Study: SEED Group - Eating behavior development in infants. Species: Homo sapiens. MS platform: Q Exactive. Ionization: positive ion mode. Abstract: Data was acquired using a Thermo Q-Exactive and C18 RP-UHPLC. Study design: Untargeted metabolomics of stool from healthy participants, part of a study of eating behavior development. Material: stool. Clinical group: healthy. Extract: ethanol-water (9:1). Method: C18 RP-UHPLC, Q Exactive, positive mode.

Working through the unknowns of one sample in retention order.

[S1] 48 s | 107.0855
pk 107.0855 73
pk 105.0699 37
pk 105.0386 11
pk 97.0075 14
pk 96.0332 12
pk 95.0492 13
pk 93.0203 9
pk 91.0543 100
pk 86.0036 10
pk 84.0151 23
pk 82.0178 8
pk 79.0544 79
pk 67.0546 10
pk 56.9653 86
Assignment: Composition C8H11+; not identified further.

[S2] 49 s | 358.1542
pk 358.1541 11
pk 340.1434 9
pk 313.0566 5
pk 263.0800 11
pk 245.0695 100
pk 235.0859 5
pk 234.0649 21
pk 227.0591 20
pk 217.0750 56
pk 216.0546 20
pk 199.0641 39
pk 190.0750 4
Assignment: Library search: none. Formula: undetermined.

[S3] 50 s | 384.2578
pk 239.1490 25 [C10H23O6+ loss of C7H15NO2]
pk 239.0251 9
pk 146.1176 100 [C7H16NO2+]
pk 145.1335 21
pk 133.0859 17
pk 114.0917 4 [C6H12NO+]
pk 89.0598 23 [C4H9O2+]
pk 86.0965 73 [C5H12N+]
pk 72.0811 6 [C4H10N+]
Assignment: Ion formula probably C17H38NO8+. Estimated probability 0.68.

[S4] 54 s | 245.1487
pk 228.1600 36
pk 227.1392 81 [C11H19N2O3+ loss of H2O]
pk 227.0596 18
pk 217.0751 74
pk 199.0643 68
pk 185.1286 54 [C9H17N2O2+ loss of C2H4O2]
pk 168.1020 21 [C9H14NO2+ loss of C2H7NO2]
pk 151.0756 31 [C9H11O2+ loss of C2H10N2O2]
pk 132.1019 23 [C6H14NO2+ loss of C5H7NO2]
pk 128.1070 100 [C7H14NO+ loss of C4H7NO3]
pk 114.0914 75 [C6H12NO+ loss of C5H9NO3]
pk 86.0965 72 [C5H12N+ loss of C6H9NO4]
pk 84.9598 21
pk 56.9653 18
Assignment: Ion formula probably C11H21N2O4+. A better scan would help confirm this. Estimated probability 0.71.
Chance of each structure for C11H20N2O4 [M+H]+: 0.07 CC(=O)NCCCCCNC(=O)CCC(=O)O (in silico); 0.03 Hydroxyprolyl-Isoleucine, CCC(C)C(NC(=O)C1CC(O)CN1)C(=O)O; 0.03 isoleucyl-hydroxyproline, CCC(C)C(N)C(=O)N1CC(O)CC1C(=O)O; 0.87 none of these

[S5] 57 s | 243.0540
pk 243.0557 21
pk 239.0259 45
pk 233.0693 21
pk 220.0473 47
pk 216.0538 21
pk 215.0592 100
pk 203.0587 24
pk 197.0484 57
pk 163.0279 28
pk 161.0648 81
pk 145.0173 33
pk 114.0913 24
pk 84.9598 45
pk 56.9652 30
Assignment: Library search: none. Formula: undetermined. Mass differences fit CO to 215.0592, CH2O2 to 197.0484.

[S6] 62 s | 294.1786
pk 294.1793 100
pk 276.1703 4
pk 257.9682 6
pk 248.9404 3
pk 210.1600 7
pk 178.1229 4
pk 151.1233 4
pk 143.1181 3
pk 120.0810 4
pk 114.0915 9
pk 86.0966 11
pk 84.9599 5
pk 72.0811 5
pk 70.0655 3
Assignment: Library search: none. Formula: undetermined. Small ions: 151.1233 C9H15N2+, 143.1181 C7H15N2O+, 114.0915 C6H12NO+, 86.0966 C5H12N+, 72.0811 C4H10N+, 70.0655 C4H8N+. Commonly read as 86.0966 (leucine or isoleucine immonium), 70.0655 (proline immonium), though other structures fit.

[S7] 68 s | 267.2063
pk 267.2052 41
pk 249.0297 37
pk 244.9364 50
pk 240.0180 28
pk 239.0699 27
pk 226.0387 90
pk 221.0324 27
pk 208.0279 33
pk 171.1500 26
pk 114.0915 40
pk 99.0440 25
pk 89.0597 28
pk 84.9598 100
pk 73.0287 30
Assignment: Ion formula probably C15H27N2O2+. This ion alone may not settle the call. Some main peaks are unassigned, so the spectrum may be mixed.

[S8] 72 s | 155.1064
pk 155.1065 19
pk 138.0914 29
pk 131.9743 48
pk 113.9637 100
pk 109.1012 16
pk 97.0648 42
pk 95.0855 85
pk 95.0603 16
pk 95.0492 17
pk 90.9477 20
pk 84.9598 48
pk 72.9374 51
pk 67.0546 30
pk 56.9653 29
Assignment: Ion C9H15O2+, likely [M+H]+ of C9H14O2; structure open. Some main peaks are unassigned, so the spectrum may be mixed.

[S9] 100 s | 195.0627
pk 195.0629 10 [C8H12NaO4+ precursor]
pk 191.9415 10
pk 152.1071 7
pk 149.0123 7
pk 136.1123 6
pk 135.0441 21 [C8H7O2+ loss of H5NaO2]
pk 133.0859 24
pk 107.0702 6 [C4H11O3+ loss of C4HNaO]
pk 98.0600 9
pk 89.0598 100 [C4H9O2+ loss of C4H3NaO2]
pk 84.9598 7
pk 70.0655 5
pk 58.0656 6
pk 56.9653 7
Assignment: Ion formula probably C8H12NaO4+. Estimated probability 0.57.

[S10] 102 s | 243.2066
pk 243.2064 20 [C13H27N2O2+ precursor]
pk 143.1180 100 [C7H15N2O+ loss of C6H12O]
pk 114.0914 18 [C6H12NO+ loss of C7H15NO]
pk 86.0966 7 [C5H12N+ loss of C8H15NO2]
pk 84.9598 13
pk 84.0809 32 [C5H10N+ loss of C8H17NO2]
Assignment: Ion formula probably C13H27N2O2+. Estimated probability 0.59.

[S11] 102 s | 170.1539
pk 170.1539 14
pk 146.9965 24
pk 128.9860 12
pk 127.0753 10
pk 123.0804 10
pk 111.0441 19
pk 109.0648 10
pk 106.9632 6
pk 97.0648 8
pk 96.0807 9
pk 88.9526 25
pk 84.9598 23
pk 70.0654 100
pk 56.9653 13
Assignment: Ion C10H20NO+, likely [M+H]+ of C10H19NO; structure open.

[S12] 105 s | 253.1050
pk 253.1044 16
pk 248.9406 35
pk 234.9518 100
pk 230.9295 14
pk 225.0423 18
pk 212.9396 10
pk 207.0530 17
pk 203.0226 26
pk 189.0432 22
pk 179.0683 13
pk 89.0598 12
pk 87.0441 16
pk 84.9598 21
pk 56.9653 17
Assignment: Ion formula probably C11H18NaO5+. This ion alone may not settle the call. Some main peaks are unassigned, so the spectrum may be mixed.

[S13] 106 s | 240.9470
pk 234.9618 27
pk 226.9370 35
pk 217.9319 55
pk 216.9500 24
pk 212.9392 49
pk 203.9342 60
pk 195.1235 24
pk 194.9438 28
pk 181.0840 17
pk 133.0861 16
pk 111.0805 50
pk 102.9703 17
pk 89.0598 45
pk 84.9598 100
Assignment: Reads as inorganic or metal-containing ion. Estimated probability 0.80.

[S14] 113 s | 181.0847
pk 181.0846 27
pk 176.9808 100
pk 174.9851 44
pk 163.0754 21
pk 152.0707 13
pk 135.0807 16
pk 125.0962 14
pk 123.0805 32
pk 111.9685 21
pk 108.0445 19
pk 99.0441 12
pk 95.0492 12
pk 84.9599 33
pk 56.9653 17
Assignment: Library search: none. Formula: undetermined. Mass differences fit H2O to 163.0754. Small ions: 152.0707 C8H10NO2+, 135.0807 C9H11O+, 125.0962 C8H13O+, 123.0805 C8H11O+, 108.0445 C6H6NO+, 99.0441 C5H7O2+, 95.0492 C6H7O+.

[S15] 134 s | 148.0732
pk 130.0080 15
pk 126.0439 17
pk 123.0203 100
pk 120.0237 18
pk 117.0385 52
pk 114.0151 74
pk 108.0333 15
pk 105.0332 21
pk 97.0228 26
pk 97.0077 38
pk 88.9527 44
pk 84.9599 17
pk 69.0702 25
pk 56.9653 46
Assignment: Composition C7H11NNaO+; not identified further. This ion alone may not settle the call. Some main peaks are unassigned, so the spectrum may be mixed.

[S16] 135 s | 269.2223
pk 269.2221 13 [C15H29N2O2+ precursor]
pk 265.1226 7
pk 170.1375 4
pk 169.1337 100 [C9H17N2O+ loss of C6H12O]
pk 100.0757 83 [C5H10NO+ loss of C10H19NO]
Assignment: Ion formula probably C15H29N2O2+. Estimated probability 0.88.

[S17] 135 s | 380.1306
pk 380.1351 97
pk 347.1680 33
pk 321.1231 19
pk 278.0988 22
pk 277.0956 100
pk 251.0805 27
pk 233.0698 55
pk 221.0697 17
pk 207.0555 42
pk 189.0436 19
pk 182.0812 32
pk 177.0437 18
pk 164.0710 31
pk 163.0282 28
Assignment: Reads as metal adduct ion. Estimated probability 0.52.

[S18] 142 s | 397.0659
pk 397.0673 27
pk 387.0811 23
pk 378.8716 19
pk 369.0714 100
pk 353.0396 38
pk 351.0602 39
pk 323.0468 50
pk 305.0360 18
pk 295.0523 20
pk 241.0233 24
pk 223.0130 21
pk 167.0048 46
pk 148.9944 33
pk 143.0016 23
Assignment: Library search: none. Formula candidates: C11H17N4O10S+ (88% of fragment height). Mass differences fit CO to 369.0714, CH2O2 to 351.0602.

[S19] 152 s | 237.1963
pk 237.1962 100 [C14H25N2O+ precursor]
pk 215.0590 5
pk 213.9227 4
pk 194.0443 8
pk 185.0386 2
pk 178.1591 4 [C12H20N+ loss of C2H5NO]
pk 124.1121 7 [C8H14N+ loss of C6H11NO]
pk 114.0914 19 [C6H12NO+ loss of C8H13N]
pk 112.0757 29 [C6H10NO+ loss of C8H15N]
pk 109.1012 6 [C8H13+ loss of C6H12N2O]
pk 107.0854 3 [C8H11+ loss of C6H14N2O]
pk 72.0810 5 [C4H10N+ loss of C10H15NO]
pk 72.0446 3 [C3H6NO+ loss of C11H19N]
pk 70.0654 47 [C4H8N+ loss of C10H17NO]
Assignment: Ion formula probably C14H25N2O+. Estimated probability 0.74.

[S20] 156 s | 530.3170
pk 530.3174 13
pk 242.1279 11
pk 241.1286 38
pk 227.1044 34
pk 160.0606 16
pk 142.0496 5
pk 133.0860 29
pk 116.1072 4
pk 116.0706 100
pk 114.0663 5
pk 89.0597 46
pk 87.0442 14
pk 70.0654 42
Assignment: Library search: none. Formula: undetermined. Small ions: 160.0606 C6H10NO4+, 116.0706 C5H10NO2+, 89.0597 C4H9O2+, 87.0442 C4H7O2+, 70.0654 C4H8N+. Commonly read as 89.0597 (polyethylene glycol unit), 70.0654 (proline immonium), though other structures fit.

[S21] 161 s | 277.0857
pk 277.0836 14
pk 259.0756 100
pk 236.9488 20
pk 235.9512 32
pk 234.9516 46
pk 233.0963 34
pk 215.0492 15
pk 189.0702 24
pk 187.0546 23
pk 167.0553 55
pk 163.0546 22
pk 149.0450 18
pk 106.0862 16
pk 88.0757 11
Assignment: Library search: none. Formula: undetermined. Mass differences fit H2O to 259.0756, CO2 to 233.0963. Small ions: 106.0862 C4H12NO2+, 88.0757 C4H10NO+.

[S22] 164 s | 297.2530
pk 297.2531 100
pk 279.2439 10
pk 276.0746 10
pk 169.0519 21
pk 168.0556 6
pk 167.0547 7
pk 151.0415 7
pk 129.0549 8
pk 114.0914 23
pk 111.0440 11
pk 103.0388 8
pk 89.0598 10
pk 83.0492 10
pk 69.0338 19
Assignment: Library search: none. Formula: undetermined. Small ions: 114.0914 C6H12NO+, 111.0440 C6H7O2+, 89.0598 C4H9O2+, 83.0492 C5H7O+, 69.0338 C4H5O+. Commonly read as 89.0598 (polyethylene glycol unit), though other structures fit.

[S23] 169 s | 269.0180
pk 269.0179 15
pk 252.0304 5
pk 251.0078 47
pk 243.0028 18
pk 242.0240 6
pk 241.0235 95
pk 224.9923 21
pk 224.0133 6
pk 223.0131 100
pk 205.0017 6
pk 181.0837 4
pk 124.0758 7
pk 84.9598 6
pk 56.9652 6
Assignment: Reads as metal adduct ion. Estimated probability 0.65.

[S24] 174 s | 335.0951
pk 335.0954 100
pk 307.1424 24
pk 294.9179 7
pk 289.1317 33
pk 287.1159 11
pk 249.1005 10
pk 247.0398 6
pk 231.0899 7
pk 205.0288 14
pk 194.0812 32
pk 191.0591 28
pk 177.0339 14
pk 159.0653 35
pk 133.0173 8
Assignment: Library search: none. Formula: undetermined. Small ions: 159.0653 C7H11O4+.

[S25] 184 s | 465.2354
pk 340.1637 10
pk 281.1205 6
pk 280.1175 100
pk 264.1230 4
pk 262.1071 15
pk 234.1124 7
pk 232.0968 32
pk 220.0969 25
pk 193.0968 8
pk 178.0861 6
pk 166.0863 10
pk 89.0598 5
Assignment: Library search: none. Formula candidates: C25H34N2NaO5+ (93% of fragment height).

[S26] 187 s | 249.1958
pk 249.1961 94 [C15H25N2O+ precursor]
pk 227.0348 12
pk 203.0586 10
pk 190.1594 9 [C13H20N+ loss of C2H5NO]
pk 184.9693 32
pk 176.1431 9 [C12H18N+ loss of C3H7NO]
pk 128.1069 100 [C7H14NO+ loss of C8H11N]
pk 122.0964 7 [C8H12N+ loss of C7H13NO]
pk 86.0964 24 [C5H12N+ loss of C10H13NO]
pk 86.0601 11 [C4H8NO+ loss of C11H17N]
pk 84.9597 7
pk 81.0701 7 [C6H9+ loss of C9H16N2O]
pk 72.0810 12 [C4H10N+ loss of C11H15NO]
pk 56.9651 7
Assignment: Ion C15H25N2O+, likely [M+H]+ of C15H24N2O; structure open. Estimated probability 0.87.

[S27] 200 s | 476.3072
pk 447.3463 4
pk 352.1504 14
pk 307.1282 24
pk 290.1017 12
pk 244.0968 7
pk 180.1020 5 [C10H14NO2+]
pk 177.1123 14 [C8H17O4+]
pk 175.0966 5 [C8H15O4+]
pk 133.0859 59
pk 131.0703 12 [C6H11O3+]
pk 113.0598 6 [C6H9O2+]
pk 89.0597 100 [C4H9O2+]
pk 88.0474 4
pk 87.0441 80 [C4H7O2+]
Assignment: Tentatively decaethylene glycol, OCCOCCOCCOCCOCCOCCOCCOCCOCCOCCO or a related isomer (C20H42O11, [M+NH4]+). Likely class: Organooxygen compounds. Estimated probability 0.56.
Chance of each structure for C20H42O11 [M+NH4]+: 0.46 decaethylene glycol, OCCOCCOCCOCCOCCOCCOCCOCCOCCOCCO; 0.54 none of these

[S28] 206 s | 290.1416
pk 290.1416 59 [C13H24NO4S+ precursor]
pk 267.0538 24
pk 249.0436 14
pk 244.1365 71 [C12H22NO2S+ loss of CH2O2]
pk 239.0594 21
pk 230.1210 100 [C11H20NO2S+ loss of C2H4O2]
pk 226.1263 13 [C12H20NOS+ loss of CH2O2 + H2O]
pk 221.0489 6
pk 187.0788 17 [C9H15O2S+ loss of C4H9NO2]
pk 184.1155 30 [C10H18NS+ loss of C3H6O4]
pk 157.1046 9 [C9H17S+ loss of C4H7NO4]
pk 132.0114 28 [C4H6NO2S+ loss of C9H18O2]
pk 84.9597 6
pk 56.9652 9
Assignment: Ion formula probably C13H24NO4S+. Estimated probability 0.71.

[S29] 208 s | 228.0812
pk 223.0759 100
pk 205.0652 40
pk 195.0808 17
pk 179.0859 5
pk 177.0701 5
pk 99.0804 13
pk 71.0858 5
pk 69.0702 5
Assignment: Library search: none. Formula: undetermined. Small ions: 99.0804 C6H11O+, 71.0858 C5H11+, 69.0702 C5H9+.
